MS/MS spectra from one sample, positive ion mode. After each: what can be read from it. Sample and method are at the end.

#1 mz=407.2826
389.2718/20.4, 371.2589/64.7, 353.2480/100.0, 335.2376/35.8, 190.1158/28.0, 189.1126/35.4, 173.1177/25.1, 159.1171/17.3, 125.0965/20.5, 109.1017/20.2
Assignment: Likely 3-alpha-7-beta-12-keto, CC(CCC(=O)O)C1CCC2C3C(O)CC4CC(O)CCC4(C)C3CC(=O)C12C or a close isomer (C24H38O5, [M+H]+). (p = 0.80). Observed at 413 s.
Assigned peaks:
  m/z 109.1017 C8H13+
  m/z 125.0965 C8H13O+
  m/z 159.1171 C12H15+
  m/z 173.1177 C9H17O3+
  m/z 189.1126 C9H17O4+
  m/z 335.2376 C24H31O+
  m/z 353.2480 C24H33O2+
  m/z 371.2589 C24H35O3+
Possible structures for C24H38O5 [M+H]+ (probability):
  3-alpha-7-beta-12-keto, CC(CCC(=O)O)C1CCC2C3C(O)CC4CC(O)CCC4(C)C3CC(=O)C12C, p=0.49
  3alpha,12beta-Dihydroxy-11-oxo-5beta-cholan-24-oic Acid, CC(CCC(=O)O)C1CCC2C3CCC4CC(O)CCC4(C)C3C(=O)C(O)C12C, p=0.13
  3alpha,9alpha-Dihydroxy-11-oxo-5beta-cholan-24-oic Acid, CC(CCC(=O)O)C1CCC2C3CCC4CC(O)CCC4(C)C3(O)C(=O)CC12C, p=0.06
  CC(CCC(=O)O)C1CC(=O)C2C3CCC4CC(O)CCC4(C)C3CC(O)C12C, p=0.06
  something else, p=0.26

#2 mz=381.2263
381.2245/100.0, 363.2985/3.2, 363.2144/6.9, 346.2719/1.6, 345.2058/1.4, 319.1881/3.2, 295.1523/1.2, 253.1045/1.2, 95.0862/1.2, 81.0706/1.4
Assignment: C19H34NaO6+; most likely C19H34O6 as [M+Na]+. No structure assigned. (p = 0.74). Observed at 417 s.
Assigned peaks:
  m/z 81.0706 C6H9+
  m/z 95.0862 C7H11+
  m/z 253.1045 C11H18NaO5+
  m/z 295.1523 C14H24NaO5+
  m/z 319.1881 C17H28NaO4+
  m/z 363.2144 C19H32NaO5+
  m/z 381.2245 C19H34NaO6+ (precursor)

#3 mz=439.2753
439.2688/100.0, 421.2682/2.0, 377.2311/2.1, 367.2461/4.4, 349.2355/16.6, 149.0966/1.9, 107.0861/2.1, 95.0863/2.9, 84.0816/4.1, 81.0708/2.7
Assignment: Fragments with one fitting formula: 149.0966 C10H13O+, 107.0861 C8H11+, 95.0863 C7H11+, 84.0816 C5H10N+, 81.0708 C6H9+. Formula: undetermined. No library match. Observed at 418 s.

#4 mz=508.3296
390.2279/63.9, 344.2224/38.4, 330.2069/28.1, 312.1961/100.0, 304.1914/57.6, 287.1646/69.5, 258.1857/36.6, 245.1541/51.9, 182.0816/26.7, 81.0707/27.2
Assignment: Fragments with one fitting formula: 81.0707 C6H9+. Formula candidates: C28H46NO7+, score 0.17. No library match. Observed at 420 s.

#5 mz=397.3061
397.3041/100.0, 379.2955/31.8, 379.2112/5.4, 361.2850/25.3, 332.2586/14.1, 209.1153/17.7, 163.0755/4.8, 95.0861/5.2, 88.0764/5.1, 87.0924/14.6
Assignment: Precursor loses H2O to 379.2955, 2 H2O to 361.2850. Fragments with one fitting formula: 95.0861 C7H11+, 88.0764 C4H10NO+, 87.0924 C4H11N2+. Formula: undetermined. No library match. Observed at 423 s.

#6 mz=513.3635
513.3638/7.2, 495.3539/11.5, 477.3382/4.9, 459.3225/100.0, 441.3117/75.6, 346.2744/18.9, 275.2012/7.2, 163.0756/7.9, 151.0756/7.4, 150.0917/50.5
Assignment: Precursor loses H2O to 495.3539. Fragments with one fitting formula: 150.0917 C9H12NO+. Formula: undetermined. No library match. Observed at 424 s.

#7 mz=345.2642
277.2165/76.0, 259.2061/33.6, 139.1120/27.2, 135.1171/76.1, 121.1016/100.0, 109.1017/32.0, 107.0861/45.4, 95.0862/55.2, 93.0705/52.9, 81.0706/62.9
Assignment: Tentatively the lipid FA 18:1;O3 methyl ester (C19H36O5, [M+H]+). (p = 0.53). Observed at 426 s.
Assigned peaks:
  m/z 81.0706 C6H9+
  m/z 93.0705 C7H9+
  m/z 95.0862 C7H11+
  m/z 107.0861 C8H11+
  m/z 109.1017 C8H13+
  m/z 121.1016 C9H13+
  m/z 135.1171 C10H15+
  m/z 139.1120 C9H15O+
  m/z 259.2061 C18H27O+
  m/z 277.2165 C18H29O2+

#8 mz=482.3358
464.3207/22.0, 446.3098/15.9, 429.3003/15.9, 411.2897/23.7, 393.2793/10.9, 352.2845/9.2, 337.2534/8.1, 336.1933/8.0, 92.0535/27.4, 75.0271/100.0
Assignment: Formula: undetermined. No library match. Observed at 429 s.

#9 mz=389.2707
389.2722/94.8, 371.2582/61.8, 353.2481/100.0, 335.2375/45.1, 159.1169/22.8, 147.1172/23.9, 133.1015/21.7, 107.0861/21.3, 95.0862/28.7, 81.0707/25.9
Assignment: Fragments with one fitting formula: 159.1169 C12H15+, 147.1172 C11H15+, 133.1015 C10H13+, 107.0861 C8H11+, 95.0862 C7H11+, 81.0707 C6H9+. Formula: undetermined. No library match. Observed at 443 s.

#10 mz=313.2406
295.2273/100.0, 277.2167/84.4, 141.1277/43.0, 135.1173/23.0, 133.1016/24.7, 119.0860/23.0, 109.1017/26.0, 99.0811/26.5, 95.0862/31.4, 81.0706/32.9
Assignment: Fragments with one fitting formula: 135.1173 C10H15+, 109.1017 C8H13+, 99.0811 C6H11O+, 95.0862 C7H11+, 81.0706 C6H9+. Formula: undetermined. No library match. Observed at 444 s.

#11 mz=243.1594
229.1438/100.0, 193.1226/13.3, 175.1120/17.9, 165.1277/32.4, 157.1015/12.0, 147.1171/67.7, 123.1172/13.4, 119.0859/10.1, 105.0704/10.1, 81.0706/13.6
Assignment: Tentatively the lipid FA 12:2;O2 methyl ester (C13H22O4, [M+H]+). (p = 0.55). Observed at 447 s.
Assigned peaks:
  m/z 81.0706 C6H9+
  m/z 105.0704 C8H9+
  m/z 119.0859 C9H11+
  m/z 123.1172 C9H15+
  m/z 147.1171 C11H15+
  m/z 157.1015 C12H13+
  m/z 165.1277 C11H17O+
  m/z 175.1120 C12H15O+
  m/z 193.1226 C12H17O2+
  m/z 229.1438 C12H21O4+

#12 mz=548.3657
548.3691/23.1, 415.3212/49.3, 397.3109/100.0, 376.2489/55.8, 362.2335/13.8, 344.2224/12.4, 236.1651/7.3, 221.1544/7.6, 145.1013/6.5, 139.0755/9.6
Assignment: Fragments with one fitting formula: 145.1013 C11H13+. Formula: undetermined. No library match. Observed at 451 s.

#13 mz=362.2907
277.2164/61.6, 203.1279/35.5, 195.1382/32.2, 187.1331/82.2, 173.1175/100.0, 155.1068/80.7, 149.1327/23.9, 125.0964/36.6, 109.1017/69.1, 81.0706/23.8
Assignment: C19H40NO5+; most likely C19H36O5 as [M+NH4]+. No structure assigned. Likely class: Fatty Acyls. (p = 0.96). Observed at 452 s.
Assigned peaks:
  m/z 81.0706 C6H9+
  m/z 109.1017 C8H13+
  m/z 125.0964 C8H13O+
  m/z 149.1327 C11H17+
  m/z 155.1068 C9H15O2+
  m/z 173.1175 C9H17O3+
  m/z 187.1331 C10H19O3+
  m/z 195.1382 C12H19O2+
  m/z 203.1279 C10H19O4+
  m/z 277.2164 C18H29O2+

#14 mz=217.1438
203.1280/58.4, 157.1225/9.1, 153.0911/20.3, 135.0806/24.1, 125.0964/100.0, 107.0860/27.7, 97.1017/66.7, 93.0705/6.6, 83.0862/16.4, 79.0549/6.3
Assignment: Likely Dimethyl azelate, COC(=O)CCCCCCCC(=O)OC (C11H20O4, [M+H]+). (p = 0.71). Observed at 454 s.
Assigned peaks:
  m/z 79.0549 C6H7+
  m/z 83.0862 C6H11+
  m/z 93.0705 C7H9+
  m/z 97.1017 C7H13+
  m/z 107.0860 C8H11+
  m/z 125.0964 C8H13O+
  m/z 135.0806 C9H11O+
  m/z 153.0911 C9H13O2+
  m/z 157.1225 C9H17O2+ from *CCCCCCCC(=O)OC
  m/z 203.1280 C10H19O4+
Possible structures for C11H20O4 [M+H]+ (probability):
  Dimethyl azelate, COC(=O)CCCCCCCC(=O)OC, p=0.71
  10-Methoxy-10-oxodecanoic acid, COC(=O)CCCCCCCCC(=O)O, p=0.04
  something else, p=0.25

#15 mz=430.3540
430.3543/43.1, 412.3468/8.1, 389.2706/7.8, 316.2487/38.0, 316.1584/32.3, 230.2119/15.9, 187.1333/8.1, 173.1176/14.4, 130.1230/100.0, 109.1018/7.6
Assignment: Best ion formula, uncertain: C24H48NO5+. (p = 0.53). Observed at 457 s.
Assigned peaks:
  m/z 109.1018 C8H13+
  m/z 130.1230 C7H16NO+
  m/z 173.1176 C9H17O3+
  m/z 187.1333 C10H19O3+
  m/z 230.2119 C13H28NO2+
  m/z 316.2487 C17H34NO4+
  m/z 430.3543 C24H48NO5+ (precursor)

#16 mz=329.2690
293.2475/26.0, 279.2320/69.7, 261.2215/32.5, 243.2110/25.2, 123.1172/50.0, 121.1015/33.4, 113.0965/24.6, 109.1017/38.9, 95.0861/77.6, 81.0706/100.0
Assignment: Tentatively the lipid FA 18:1;O2 methyl ester (C19H36O4, [M+H]+). (p = 0.69). Observed at 460 s.
Assigned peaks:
  m/z 81.0706 C6H9+
  m/z 95.0861 C7H11+
  m/z 109.1017 C8H13+
  m/z 113.0965 C7H13O+
  m/z 121.1015 C9H13+
  m/z 123.1172 C9H15+
  m/z 243.2110 C18H27+
  m/z 261.2215 C18H29O+
  m/z 279.2320 C18H31O2+
  m/z 293.2475 C19H33O2+

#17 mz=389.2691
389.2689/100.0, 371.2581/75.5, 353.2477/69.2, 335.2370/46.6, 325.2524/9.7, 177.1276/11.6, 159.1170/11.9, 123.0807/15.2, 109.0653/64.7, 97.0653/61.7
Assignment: [M+H]+ of C24H36O4; a weak lead is 12beta-Hydroxy-3-oxochol-4-en-24-oic Acid, CC(CCC(=O)O)C1CCC2C3CCC4=CC(=O)CCC4(C)C3CC(O)C12C or something close to it. (p = 0.51). Observed at 466 s.
Assigned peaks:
  m/z 97.0653 C6H9O+
  m/z 109.0653 C7H9O+
  m/z 123.0807 C8H11O+
  m/z 159.1170 C12H15+
  m/z 177.1276 C12H17O+
  m/z 325.2524 C23H33O+
  m/z 335.2370 C24H31O+
  m/z 353.2477 C24H33O2+
  m/z 371.2581 C24H35O3+
  m/z 389.2689 C24H37O4+ (precursor)
Possible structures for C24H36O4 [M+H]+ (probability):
  12beta-Hydroxy-3-oxochol-4-en-24-oic Acid, CC(CCC(=O)O)C1CCC2C3CCC4=CC(=O)CCC4(C)C3CC(O)C12C, p=0.34
  6beta-Hydroxy-3-oxochol-4-en-24-oic Acid, CC(CCC(=O)O)C1CCC2C3CC(O)C4=CC(=O)CCC4(C)C3CCC12C, p=0.05
  something else, p=0.61

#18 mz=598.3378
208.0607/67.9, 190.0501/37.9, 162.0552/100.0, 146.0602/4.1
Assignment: Formula candidates: C34H48NO8+, score 0.82; C27H53NO11P+, score 0.12. Under C34H48NO8+: main product ions: 208.0607 C10H10NO4+, 190.0501 C10H8NO3+, 162.0552 C9H8NO2+, 146.0602 C9H8NO+. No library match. Observed at 468 s.

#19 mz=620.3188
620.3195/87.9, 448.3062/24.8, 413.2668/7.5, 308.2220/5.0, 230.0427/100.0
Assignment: Formula candidates: C29H51NO11P+, score 0.20. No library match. Observed at 468 s.

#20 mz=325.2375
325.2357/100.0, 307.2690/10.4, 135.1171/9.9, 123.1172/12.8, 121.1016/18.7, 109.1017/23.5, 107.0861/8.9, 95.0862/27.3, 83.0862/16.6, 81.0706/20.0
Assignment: Best ion formula, uncertain: C17H34NaO4+. (p = 0.76). Observed at 469 s.
Assigned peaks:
  m/z 81.0706 C6H9+
  m/z 83.0862 C6H11+
  m/z 95.0862 C7H11+
  m/z 107.0861 C8H11+
  m/z 109.1017 C8H13+
  m/z 121.1016 C9H13+
  m/z 123.1172 C9H15+
  m/z 135.1171 C10H15+
  m/z 325.2357 C17H34NaO4+ (precursor)

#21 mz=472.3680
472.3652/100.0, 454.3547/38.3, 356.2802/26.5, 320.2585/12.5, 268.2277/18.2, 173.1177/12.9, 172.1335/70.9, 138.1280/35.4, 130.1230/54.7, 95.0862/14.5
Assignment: Fragments with one fitting formula: 173.1177 C9H17O3+, 138.1280 C9H16N+, 130.1230 C7H16NO+, 95.0862 C7H11+. Formula: undetermined. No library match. Observed at 470 s.

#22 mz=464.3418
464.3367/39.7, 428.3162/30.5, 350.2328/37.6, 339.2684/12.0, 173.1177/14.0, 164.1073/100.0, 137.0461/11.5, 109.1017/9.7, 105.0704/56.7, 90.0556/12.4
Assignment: Fragments with one fitting formula: 173.1177 C9H17O3+, 137.0461 C5H5N4O+, 109.1017 C8H13+, 105.0704 C8H9+, 90.0556 C3H8NO2+. Formula: undetermined. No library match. Observed at 471 s.

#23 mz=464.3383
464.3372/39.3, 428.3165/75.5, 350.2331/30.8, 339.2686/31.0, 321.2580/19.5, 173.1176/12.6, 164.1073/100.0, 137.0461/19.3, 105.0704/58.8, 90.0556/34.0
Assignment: Likely Ala-DCA, CC(NC(=O)CCC(C)C1CCC2C3CCC4CC(O)CCC4(C)C3CC(O)C12C)C(=O)O or a close isomer (C27H45NO5, [M+H]+). A better scan would help confirm this. (p = 0.75). Observed at 471 s.
Assigned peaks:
  m/z 90.0556 C3H8NO2+
  m/z 105.0704 C8H9+
  m/z 164.1073 C10H14NO+
  m/z 173.1176 C9H17O3+
  m/z 321.2580 C24H33+
  m/z 339.2686 C24H35O+
  m/z 350.2331 C20H32NO4+
  m/z 428.3165 C27H42NO3+
  m/z 464.3372 C27H46NO5+ (precursor)

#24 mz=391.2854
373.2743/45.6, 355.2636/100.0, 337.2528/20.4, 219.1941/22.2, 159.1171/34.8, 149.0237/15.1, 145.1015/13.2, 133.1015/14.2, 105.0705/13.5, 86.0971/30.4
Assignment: Precursor loses H2O to 373.2743, 2 H2O to 355.2636, 3 H2O to 337.2528. Fragments with one fitting formula: 159.1171 C12H15+, 145.1015 C11H13+, 133.1015 C10H13+, 105.0705 C8H9+, 86.0971 C5H12N+. Formula: undetermined. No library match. Observed at 471 s.

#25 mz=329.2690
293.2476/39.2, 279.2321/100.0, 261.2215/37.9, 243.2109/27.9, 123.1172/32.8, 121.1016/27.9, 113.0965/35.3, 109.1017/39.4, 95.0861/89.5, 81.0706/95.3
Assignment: Tentatively the lipid FA 18:1;O2 methyl ester (C19H36O4, [M+H]+). (p = 0.69). Observed at 473 s.
Assigned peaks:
  m/z 81.0706 C6H9+
  m/z 95.0861 C7H11+
  m/z 109.1017 C8H13+
  m/z 113.0965 C7H13O+
  m/z 121.1016 C9H13+
  m/z 123.1172 C9H15+
  m/z 243.2109 C18H27+
  m/z 261.2215 C18H29O+
  m/z 279.2321 C18H31O2+
  m/z 293.2476 C19H33O2+

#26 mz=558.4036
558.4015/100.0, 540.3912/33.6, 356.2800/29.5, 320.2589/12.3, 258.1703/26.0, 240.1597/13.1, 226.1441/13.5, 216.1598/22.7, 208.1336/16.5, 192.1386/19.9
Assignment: Formula: undetermined. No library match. Observed at 475 s.

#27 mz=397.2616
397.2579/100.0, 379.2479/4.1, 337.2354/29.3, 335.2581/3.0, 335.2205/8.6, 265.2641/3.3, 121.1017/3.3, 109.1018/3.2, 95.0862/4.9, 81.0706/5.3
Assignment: Fragments with one fitting formula: 121.1017 C9H13+, 109.1018 C8H13+, 95.0862 C7H11+, 81.0706 C6H9+. Formula: undetermined. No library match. Observed at 475 s.

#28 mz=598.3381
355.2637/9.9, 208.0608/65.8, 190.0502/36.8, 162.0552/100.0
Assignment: Formula candidates: C34H48NO8+, score 0.80; C27H53NO11P+, score 0.09. Under C34H48NO8+: fragment formulas: 355.2637 C24H35O2+, 208.0608 C10H10NO4+, 190.0502 C10H8NO3+, 162.0552 C9H8NO2+. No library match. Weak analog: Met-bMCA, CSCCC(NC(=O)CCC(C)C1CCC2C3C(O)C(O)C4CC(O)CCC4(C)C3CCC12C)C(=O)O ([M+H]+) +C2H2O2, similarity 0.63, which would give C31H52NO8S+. Observed at 475 s.

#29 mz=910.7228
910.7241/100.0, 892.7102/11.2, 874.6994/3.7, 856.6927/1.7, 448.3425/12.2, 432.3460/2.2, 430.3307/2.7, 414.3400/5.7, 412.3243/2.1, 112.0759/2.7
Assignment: Precursor loses H2O to 892.7102, 3 H2O to 856.6927. Fragments with one fitting formula: 112.0759 C6H10NO+. Formula: undetermined. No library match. Observed at 477 s.

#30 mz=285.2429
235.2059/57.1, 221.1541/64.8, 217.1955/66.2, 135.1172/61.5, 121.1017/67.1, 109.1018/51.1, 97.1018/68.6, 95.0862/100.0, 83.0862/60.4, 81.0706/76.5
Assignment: The ion is C17H33O3+. (p = 1.00). Observed at 477 s.
Assigned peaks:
  m/z 81.0706 C6H9+
  m/z 83.0862 C6H11+
  m/z 95.0862 C7H11+
  m/z 97.1018 C7H13+
  m/z 109.1018 C8H13+
  m/z 121.1017 C9H13+
  m/z 135.1172 C10H15+
  m/z 217.1955 C16H25+
  m/z 235.2059 C16H27O+

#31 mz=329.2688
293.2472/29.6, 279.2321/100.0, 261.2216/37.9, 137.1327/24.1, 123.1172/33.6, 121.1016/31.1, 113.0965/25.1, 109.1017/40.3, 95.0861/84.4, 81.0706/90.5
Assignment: Tentatively the lipid FA 18:1;O2 methyl ester (C19H36O4, [M+H]+). (p = 0.69). Observed at 479 s.
Assigned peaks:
  m/z 81.0706 C6H9+
  m/z 95.0861 C7H11+
  m/z 109.1017 C8H13+
  m/z 113.0965 C7H13O+
  m/z 121.1016 C9H13+
  m/z 123.1172 C9H15+
  m/z 137.1327 C10H17+
  m/z 261.2216 C18H29O+
  m/z 279.2321 C18H31O2+
  m/z 293.2472 C19H33O2+

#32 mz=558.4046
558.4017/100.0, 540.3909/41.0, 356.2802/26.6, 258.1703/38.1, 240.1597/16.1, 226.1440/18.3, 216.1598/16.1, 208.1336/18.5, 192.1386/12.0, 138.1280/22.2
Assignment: Fragments with one fitting formula: 138.1280 C9H16N+. Formula: undetermined. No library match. Observed at 480 s.

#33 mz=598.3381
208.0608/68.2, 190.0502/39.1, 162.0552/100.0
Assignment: Formula candidates: C34H48NO8+, score 0.78. Under C34H48NO8+: fragment formulas: 208.0608 C10H10NO4+, 190.0502 C10H8NO3+, 162.0552 C9H8NO2+. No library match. Observed at 481 s.

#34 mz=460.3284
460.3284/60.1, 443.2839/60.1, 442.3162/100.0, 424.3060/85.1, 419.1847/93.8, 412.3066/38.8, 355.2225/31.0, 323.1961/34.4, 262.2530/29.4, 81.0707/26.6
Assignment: The ion is C24H46NO7+. A better scan would help confirm this. (p = 0.91). Observed at 488 s.
Assigned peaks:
  m/z 81.0707 C6H9+
  m/z 262.2530 C18H32N+
  m/z 412.3066 C23H42NO5+
  m/z 424.3060 C24H42NO5+
  m/z 442.3162 C24H44NO6+
  m/z 460.3284 C24H46NO7+ (precursor)

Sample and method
Organism: Mus musculus
Instrument: Q Exactive
Preparation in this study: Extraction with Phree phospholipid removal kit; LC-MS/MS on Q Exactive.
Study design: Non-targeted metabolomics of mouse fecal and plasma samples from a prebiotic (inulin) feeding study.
Treatment: inulin prebiotic
Material: feces
Extract: Phree phospholipid removal kit
Project: Plasma and Fecal Samples
Repository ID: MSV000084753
